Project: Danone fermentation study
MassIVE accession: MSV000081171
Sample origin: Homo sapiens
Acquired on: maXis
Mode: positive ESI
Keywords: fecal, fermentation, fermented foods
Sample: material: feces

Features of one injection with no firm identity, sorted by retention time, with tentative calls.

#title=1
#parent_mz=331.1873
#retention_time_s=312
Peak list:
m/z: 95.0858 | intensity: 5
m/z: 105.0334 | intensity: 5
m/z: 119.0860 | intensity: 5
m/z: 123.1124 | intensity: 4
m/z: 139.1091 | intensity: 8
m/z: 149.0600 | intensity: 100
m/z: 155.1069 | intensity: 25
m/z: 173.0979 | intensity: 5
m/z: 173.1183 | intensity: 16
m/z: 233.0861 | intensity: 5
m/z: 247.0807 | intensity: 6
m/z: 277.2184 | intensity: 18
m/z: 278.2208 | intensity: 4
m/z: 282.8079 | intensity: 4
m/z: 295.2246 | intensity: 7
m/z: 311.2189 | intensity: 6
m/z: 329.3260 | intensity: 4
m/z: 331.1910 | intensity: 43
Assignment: Tentative composition C18H28NaO4+.
Structure candidates for C18H28O4 [M+Na]+, most likely first: 10% 5-O-Methylembelin, CCCCCCCCCCCC1=C(O)C(=O)C=C(OC)C1=O; 3% 2-(2-heptoxyethoxy)ethyl benzoate, CCCCCCCOCCOCCOC(=O)c1ccccc1; 87% other
Fragment ions: 331.1910: precursor; 155.1069: C9H15O2+ (loss of C9H13NaO2); 149.0600: C9H9O2+ (loss of C9H19NaO2); 139.1091: C7H16NaO+ (loss of C11H12O3); 119.0860: C9H11+; 105.0334: C7H5O+; 95.0858: C7H11+

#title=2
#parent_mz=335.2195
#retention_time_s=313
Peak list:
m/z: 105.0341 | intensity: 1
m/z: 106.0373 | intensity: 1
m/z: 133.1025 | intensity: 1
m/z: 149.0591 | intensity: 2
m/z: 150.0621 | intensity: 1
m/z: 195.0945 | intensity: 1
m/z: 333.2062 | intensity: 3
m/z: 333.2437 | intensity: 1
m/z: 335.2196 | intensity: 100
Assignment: Tentative composition C18H32NaO4+.

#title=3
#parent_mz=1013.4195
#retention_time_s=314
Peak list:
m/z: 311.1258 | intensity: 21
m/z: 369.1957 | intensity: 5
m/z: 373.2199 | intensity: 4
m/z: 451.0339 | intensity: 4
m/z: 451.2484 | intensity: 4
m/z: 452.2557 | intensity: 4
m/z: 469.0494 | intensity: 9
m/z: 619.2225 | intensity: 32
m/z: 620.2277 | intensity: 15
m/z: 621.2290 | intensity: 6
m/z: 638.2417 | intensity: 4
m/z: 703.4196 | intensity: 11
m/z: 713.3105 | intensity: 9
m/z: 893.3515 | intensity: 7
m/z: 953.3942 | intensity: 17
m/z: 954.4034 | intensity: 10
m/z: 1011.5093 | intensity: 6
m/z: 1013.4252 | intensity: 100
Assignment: Tentative composition C46H70NaO23+. A better scan would help confirm this.
Fragment ions: 1013.4252: precursor; 953.3942: C44H66NaO21+ (loss of C2H4O2); 451.2484: C28H35O5+; 311.1258: C17H20NaO4+

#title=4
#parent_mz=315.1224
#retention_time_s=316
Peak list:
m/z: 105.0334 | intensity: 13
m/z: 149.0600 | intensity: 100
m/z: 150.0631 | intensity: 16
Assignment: [M+H]+ of C18H18O5; best candidate, uncertain: Diethylene glycol dibenzoate, O=C(OCCOCCOC(=O)c1ccccc1)c1ccccc1.
Structure candidates for C18H18O5 [M+H]+, most likely first: 62% Diethylene glycol dibenzoate, O=C(OCCOCCOC(=O)c1ccccc1)c1ccccc1; 38% other
Fragment ions: 149.0600: C9H9O2+ (loss of C9H10O3); 105.0334: C7H5O+

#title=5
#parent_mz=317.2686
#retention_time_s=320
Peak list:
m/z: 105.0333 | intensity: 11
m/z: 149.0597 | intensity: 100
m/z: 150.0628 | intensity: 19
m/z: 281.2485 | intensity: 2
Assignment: C18H37O4+; most likely C18H36O4 as [M+H]+. No structure assigned.

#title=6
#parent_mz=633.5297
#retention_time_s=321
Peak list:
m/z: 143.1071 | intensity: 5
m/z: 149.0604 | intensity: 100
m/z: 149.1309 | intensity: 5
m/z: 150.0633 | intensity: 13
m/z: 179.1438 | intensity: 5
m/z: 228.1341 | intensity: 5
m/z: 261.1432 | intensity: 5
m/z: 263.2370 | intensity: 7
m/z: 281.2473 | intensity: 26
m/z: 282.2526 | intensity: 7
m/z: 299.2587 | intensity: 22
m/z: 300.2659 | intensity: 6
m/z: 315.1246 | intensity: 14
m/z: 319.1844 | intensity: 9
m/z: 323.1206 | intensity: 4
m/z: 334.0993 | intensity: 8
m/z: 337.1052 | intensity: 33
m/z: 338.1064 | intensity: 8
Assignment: Tentative composition C36H73O8+.
Structure candidates for C18H36O4 [2M+H]+, most likely first: 30% 9,10-Dihydroxystearic acid, CCCCCCCCC(O)C(O)CCCCCCCC(=O)O; 70% other
Fragment ions: 299.2587: C18H35O3+; 281.2473: C18H33O2+; 263.2370: C18H31O+; 179.1438: C12H19O+; 149.0604: C9H9O2+; 143.1071: C8H15O2+

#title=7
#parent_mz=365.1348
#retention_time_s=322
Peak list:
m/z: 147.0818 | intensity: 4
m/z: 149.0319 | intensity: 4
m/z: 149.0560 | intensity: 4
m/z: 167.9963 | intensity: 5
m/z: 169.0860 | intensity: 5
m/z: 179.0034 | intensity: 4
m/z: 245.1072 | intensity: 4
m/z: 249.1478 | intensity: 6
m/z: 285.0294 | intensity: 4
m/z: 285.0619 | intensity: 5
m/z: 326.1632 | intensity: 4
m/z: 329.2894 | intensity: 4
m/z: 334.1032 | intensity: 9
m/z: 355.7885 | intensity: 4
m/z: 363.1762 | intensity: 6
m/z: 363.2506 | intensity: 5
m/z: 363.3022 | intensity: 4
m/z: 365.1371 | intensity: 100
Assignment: Tentative composition C20H22NaO5+. A better scan would help confirm this.

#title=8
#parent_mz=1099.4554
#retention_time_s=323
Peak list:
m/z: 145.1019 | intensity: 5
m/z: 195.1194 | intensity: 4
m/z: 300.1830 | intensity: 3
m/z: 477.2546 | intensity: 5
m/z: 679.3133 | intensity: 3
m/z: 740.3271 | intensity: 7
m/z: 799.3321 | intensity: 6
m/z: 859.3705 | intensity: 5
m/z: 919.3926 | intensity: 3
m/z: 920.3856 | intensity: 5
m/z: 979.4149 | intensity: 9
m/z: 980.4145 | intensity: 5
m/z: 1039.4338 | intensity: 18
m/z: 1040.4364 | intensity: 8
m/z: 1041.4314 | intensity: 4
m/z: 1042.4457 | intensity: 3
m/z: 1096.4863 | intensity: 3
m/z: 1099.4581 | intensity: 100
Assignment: Neutral losses: C2H4O2 to 1039.4338, C6H12O6 to 919.3926. Fragments with one fitting formula: 145.1019 C11H13+.

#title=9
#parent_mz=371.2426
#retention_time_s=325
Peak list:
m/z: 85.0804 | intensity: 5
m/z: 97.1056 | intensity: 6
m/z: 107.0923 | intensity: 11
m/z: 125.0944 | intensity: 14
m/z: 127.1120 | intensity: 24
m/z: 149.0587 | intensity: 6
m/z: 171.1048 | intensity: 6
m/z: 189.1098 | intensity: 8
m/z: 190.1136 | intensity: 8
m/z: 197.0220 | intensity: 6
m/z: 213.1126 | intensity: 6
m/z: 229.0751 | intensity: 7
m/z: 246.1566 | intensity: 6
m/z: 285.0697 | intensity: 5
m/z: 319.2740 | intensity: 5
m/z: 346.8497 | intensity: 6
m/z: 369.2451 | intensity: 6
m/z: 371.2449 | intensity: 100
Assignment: Tentative composition C20H35O6+. A better scan would help confirm this.

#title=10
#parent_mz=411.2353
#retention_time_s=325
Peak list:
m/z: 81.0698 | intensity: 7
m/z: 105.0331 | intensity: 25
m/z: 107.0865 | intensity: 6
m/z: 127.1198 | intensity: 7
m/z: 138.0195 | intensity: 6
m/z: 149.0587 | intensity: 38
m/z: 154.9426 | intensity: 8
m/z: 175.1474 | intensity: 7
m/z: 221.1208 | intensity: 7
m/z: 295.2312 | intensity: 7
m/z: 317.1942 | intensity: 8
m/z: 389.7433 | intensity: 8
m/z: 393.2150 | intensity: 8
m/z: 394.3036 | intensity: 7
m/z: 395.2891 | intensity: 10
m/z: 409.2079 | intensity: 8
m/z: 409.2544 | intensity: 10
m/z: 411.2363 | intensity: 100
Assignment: Tentative composition C20H36NaO7+. Another ion of the same compound would help confirm this.

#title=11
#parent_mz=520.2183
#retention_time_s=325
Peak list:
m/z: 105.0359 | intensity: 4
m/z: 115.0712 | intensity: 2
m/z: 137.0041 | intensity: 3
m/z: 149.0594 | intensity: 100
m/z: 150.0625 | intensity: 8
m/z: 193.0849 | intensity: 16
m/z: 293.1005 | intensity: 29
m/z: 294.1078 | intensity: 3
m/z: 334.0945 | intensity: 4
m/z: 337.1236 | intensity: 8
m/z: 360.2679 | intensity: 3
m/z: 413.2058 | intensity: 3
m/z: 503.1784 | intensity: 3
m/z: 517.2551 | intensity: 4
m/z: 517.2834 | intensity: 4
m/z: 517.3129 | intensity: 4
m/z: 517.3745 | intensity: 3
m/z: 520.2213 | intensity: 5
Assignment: Tentative composition C26H34NO10+. A better scan would help confirm this.
Fragment ions: 520.2213: precursor; 293.1005: C15H17O6+; 193.0849: C11H13O3+; 149.0594: C9H9O2+

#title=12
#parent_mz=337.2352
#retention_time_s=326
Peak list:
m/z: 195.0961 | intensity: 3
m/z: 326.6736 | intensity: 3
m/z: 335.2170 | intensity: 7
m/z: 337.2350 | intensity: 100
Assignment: Tentative composition C18H34NaO4+. A better scan would help confirm this.

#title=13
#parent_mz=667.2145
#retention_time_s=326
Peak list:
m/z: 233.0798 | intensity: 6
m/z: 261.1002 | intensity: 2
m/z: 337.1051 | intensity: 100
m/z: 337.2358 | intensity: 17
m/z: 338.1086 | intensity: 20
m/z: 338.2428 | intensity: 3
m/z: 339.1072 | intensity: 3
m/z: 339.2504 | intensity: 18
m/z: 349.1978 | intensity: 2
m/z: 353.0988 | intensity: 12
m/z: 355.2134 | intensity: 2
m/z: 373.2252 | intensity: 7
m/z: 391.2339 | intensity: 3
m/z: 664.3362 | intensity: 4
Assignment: Ranked ion formulas (unconfirmed): C25H41N4O13P2+ (score 0.10, explains 94%).

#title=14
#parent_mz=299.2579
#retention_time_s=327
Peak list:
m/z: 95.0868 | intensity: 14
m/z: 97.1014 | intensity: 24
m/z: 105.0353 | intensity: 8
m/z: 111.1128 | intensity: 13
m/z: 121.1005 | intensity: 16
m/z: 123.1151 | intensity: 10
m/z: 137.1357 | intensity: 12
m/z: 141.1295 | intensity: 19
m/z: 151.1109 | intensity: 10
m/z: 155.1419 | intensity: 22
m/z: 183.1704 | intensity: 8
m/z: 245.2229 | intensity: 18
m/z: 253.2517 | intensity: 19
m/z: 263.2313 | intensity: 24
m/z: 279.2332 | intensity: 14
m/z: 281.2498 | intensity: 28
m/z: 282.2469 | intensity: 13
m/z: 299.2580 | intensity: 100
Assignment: Ion formula C18H35O3+; adduct and structure open. A better scan would help confirm this.

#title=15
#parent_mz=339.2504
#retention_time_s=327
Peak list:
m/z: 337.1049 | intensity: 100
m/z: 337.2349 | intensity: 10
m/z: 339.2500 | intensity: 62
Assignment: Tentative composition C18H36NaO4+. Some main peaks are unassigned, so the spectrum may be mixed.

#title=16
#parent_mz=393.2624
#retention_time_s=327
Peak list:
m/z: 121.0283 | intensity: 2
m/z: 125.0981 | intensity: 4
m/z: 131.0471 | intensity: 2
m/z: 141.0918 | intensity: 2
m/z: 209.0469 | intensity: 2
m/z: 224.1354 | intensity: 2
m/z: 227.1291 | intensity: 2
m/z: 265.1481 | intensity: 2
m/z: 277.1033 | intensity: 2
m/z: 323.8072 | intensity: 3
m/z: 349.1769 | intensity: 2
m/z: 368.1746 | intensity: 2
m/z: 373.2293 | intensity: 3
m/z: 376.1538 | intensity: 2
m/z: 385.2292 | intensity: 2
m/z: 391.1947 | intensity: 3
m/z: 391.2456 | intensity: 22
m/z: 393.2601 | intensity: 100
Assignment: Fragments with one fitting formula: 141.0918 C8H13O2+.

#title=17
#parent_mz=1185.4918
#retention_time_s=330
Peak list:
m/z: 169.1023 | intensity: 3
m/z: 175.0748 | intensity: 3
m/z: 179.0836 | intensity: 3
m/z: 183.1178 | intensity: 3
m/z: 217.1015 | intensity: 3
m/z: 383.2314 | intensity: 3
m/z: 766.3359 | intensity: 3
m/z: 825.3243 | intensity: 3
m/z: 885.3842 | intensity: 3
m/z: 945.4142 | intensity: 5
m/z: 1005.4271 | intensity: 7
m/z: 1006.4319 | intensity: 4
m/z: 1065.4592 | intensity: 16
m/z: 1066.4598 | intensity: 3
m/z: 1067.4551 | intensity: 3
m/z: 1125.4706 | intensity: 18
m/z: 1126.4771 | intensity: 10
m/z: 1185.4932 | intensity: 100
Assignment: Neutral losses: C2H4O2 to 1125.4706, C6H12O6 to 1005.4271.

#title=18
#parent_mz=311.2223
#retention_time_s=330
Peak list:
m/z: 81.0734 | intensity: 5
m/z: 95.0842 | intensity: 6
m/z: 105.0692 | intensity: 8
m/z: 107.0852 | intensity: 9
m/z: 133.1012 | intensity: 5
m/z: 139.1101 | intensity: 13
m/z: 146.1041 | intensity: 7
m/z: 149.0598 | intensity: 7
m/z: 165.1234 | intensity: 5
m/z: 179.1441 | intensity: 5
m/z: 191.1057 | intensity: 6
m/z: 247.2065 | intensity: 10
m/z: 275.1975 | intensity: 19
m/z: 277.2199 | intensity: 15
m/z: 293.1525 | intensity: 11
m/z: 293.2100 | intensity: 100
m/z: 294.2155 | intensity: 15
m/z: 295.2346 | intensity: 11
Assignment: C18H31O4+; most likely C18H30O4 as [M+H]+. No structure assigned.
Structure candidates for C18H30O4 [M+H]+, most likely first: 7% Plymuthipyranone B, CCCCCCCCCC1CC(=O)C(=C(O)CCC)C(=O)O1; 3% 3-(1-hydroxyoctylidene)-6-pentyloxane-2,4-dione, CCCCCCCC(O)=C1C(=O)CC(CCCCC)OC1=O; 3% 3-(1-hydroxydecylidene)-6-propyloxane-2,4-dione, CCCCCCCCCC(O)=C1C(=O)CC(CCC)OC1=O; 87% other
Fragment ions: 293.2100: C18H29O3+ (loss of H2O); 247.2065: C17H27O+ (loss of CH2O2 + H2O); 149.0598: C9H9O2+ (loss of C9H22O2); 133.1012: C10H13+ (loss of C8H18O4); 107.0852: C8H11+; 105.0692: C8H9+

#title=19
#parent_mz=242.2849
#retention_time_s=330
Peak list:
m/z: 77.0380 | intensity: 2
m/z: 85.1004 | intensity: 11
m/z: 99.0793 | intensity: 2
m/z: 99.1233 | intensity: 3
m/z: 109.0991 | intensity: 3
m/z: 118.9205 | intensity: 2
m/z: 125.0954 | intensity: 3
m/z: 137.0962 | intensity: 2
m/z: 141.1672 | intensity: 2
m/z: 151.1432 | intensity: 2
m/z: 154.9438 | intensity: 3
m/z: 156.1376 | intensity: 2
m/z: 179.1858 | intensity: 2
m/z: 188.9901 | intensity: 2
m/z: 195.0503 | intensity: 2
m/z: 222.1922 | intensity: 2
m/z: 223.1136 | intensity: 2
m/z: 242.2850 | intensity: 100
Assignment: Tentative composition C16H36N+.

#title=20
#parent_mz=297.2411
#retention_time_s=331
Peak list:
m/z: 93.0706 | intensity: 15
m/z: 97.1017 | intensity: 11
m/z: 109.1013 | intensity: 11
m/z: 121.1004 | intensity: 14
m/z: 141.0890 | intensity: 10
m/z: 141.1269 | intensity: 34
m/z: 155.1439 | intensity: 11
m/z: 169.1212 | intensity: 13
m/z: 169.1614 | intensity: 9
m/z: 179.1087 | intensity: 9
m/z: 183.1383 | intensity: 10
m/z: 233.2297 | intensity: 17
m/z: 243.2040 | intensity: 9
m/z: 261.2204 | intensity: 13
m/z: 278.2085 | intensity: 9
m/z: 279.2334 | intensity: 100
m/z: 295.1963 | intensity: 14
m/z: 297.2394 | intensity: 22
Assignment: Ion formula C18H33O3+; adduct and structure open. A better scan would help confirm this.

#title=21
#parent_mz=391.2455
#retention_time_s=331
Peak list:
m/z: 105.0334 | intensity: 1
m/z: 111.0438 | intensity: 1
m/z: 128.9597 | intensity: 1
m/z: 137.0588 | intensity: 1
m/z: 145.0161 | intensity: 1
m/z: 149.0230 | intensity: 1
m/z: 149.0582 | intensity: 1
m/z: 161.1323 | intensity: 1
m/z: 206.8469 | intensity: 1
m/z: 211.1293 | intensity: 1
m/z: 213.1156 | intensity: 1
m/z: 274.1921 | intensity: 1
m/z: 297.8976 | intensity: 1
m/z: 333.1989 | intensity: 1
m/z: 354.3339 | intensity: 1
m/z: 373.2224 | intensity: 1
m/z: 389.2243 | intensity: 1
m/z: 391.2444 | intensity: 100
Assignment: Tentative composition C21H36NaO5+. A better scan would help confirm this.

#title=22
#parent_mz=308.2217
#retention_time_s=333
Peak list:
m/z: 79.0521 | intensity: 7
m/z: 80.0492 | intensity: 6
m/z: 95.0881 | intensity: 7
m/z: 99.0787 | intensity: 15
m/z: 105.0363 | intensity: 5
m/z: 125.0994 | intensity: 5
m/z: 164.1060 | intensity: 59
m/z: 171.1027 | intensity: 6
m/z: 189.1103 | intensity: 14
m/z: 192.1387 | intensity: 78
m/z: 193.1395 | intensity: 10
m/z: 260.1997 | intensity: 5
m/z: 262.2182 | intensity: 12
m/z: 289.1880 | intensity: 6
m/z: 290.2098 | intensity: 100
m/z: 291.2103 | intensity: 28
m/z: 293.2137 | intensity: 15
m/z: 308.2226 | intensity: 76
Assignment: Ion formula C18H30NO3+; adduct and structure open. A better scan would help confirm this.
Fragment ions: 308.2226: precursor; 290.2098: C18H28NO2+ (loss of H2O); 260.1997: C17H26NO+ (loss of CH4O2); 192.1387: C12H18NO+ (loss of C6H12O2); 164.1060: C10H14NO+ (loss of C8H16O2); 80.0492: C5H6N+

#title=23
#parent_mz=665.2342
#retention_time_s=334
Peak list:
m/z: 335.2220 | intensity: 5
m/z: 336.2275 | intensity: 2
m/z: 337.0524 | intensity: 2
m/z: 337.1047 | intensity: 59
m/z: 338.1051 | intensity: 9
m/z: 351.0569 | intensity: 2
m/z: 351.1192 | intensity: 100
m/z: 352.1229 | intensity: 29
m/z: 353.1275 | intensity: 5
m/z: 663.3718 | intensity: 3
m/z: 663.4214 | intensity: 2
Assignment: Ranked ion formulas (unconfirmed): C34H37N2O12+ (score 0.09, explains 81%).

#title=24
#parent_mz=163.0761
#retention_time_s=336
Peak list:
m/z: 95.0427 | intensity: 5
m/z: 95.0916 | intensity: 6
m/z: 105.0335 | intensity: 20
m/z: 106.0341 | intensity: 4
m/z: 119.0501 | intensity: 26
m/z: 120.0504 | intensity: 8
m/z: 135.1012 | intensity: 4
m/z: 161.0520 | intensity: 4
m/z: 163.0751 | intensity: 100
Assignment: Ion formula C10H11O2+; adduct and structure open. A better scan would help confirm this.

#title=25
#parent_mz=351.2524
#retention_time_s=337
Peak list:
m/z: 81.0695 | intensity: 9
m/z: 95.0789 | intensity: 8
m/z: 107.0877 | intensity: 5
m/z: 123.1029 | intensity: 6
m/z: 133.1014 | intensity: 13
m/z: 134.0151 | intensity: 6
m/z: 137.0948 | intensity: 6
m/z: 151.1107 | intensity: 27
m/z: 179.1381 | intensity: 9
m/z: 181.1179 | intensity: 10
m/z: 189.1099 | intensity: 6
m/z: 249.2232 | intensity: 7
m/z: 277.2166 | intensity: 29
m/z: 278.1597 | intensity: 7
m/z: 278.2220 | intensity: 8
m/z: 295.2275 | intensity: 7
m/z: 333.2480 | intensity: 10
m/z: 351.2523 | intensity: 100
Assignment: Ion formula C21H35O4+; adduct and structure open.
